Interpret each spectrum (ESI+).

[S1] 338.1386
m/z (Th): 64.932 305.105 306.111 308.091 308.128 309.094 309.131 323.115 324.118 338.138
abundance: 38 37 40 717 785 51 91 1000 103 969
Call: Formula: undetermined. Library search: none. Retention time: 3.9 min.

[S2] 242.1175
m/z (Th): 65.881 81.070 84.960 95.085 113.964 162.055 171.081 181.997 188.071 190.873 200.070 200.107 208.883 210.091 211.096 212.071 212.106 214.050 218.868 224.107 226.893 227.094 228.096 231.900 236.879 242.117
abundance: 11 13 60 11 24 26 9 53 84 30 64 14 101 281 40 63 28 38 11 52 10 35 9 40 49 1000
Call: Formula: undetermined. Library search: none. Retention time: 3.9 min.

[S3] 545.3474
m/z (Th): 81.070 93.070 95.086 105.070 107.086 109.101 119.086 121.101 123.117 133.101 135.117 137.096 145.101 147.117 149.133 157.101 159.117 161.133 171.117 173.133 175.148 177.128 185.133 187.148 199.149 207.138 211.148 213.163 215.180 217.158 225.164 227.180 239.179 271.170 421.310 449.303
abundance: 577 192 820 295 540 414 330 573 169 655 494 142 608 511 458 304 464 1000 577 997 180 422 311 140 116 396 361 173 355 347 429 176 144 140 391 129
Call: Small ions: 173.133 C13H17+, 171.117 C13H15+, 161.133 C12H17+, 159.117 C12H15+, 157.101 C12H13+, 149.133 C11H17+, 147.117 C11H15+, 145.101 C11H13+, 137.096 C9H13O+, 135.117 C10H15+, 133.101 C10H13+, 123.117 C9H15+, 121.101 C9H13+, 119.086 C9H11+, 109.101 C8H13+, 107.086 C8H11+, 105.070 C8H9+, 95.086 C7H11+, 93.070 C7H9+, 81.070 C6H9+. Formula: undetermined. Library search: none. Retention time: 4.0 min.

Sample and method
Organism: Euphorbiaceae
Acquired on: Q-Exactive Plus
Preparation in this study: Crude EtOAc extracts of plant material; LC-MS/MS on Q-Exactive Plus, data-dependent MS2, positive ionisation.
Extract: ethyl acetate
Method: Q-Exactive Plus, ddMS2, positive mode
Material: plant crude extract
Setting: New Caledonia
Study: New Caledonian Euphorbiaceae part2
